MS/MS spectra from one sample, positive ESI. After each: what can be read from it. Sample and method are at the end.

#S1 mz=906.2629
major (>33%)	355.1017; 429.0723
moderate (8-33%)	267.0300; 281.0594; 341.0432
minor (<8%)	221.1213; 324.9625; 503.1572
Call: Likely siloxane background ion. A better scan would help confirm this. Estimated probability 0.93. RT 1459 s.

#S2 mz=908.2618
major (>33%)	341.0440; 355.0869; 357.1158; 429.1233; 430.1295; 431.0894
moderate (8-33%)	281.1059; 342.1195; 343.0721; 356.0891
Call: Likely siloxane background ion. A better scan would help confirm this. Estimated probability 0.93. RT 1460 s.

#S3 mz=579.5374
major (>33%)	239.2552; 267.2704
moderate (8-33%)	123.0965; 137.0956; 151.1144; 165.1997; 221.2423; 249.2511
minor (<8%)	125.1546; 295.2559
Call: Ion formula C37H71O4+; adduct and structure open. A better scan would help confirm this. RT 1461 s.

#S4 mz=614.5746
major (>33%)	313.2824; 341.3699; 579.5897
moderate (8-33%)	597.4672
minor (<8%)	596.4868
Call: Tentative composition C37H76NO5+. A better scan would help confirm this. Much of the strong signal is not assigned to this ion. RT 1462 s.

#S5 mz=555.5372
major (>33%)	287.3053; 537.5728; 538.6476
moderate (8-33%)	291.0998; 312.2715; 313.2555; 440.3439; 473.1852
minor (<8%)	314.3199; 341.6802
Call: Tentative composition C35H71O4+. Another ion of the same compound would help confirm this. Much of the strong signal is not assigned to this ion. RT 1463 s.

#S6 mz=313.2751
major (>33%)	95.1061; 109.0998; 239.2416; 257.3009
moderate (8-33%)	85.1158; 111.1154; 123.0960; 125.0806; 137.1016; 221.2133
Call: Ion formula C19H37O3+; adduct and structure open. A better scan would help confirm this. Much of the strong signal is not assigned to this ion. RT 1463 s.

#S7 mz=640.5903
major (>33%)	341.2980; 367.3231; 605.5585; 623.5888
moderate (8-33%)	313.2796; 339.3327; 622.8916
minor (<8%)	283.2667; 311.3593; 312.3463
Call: Ion formula C39H78NO5+; adduct and structure open. RT 1464 s.

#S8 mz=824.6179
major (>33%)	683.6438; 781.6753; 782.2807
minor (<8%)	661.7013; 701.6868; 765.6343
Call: Ion formula C45H88NNaO8P+; adduct and structure open. A better scan would help confirm this. Much of the strong signal is not assigned to this ion. RT 1471 s.

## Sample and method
Organism or sample type: Homo sapiens
Mass spectrometer: LTQ Orbitrap Velos
Preparation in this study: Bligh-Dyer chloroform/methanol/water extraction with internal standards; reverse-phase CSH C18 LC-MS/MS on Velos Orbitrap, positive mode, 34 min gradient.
Run details: material: cells; time: 48 h; strain: HEK293T; treatment: viral protein NSP1 plasmid
Study: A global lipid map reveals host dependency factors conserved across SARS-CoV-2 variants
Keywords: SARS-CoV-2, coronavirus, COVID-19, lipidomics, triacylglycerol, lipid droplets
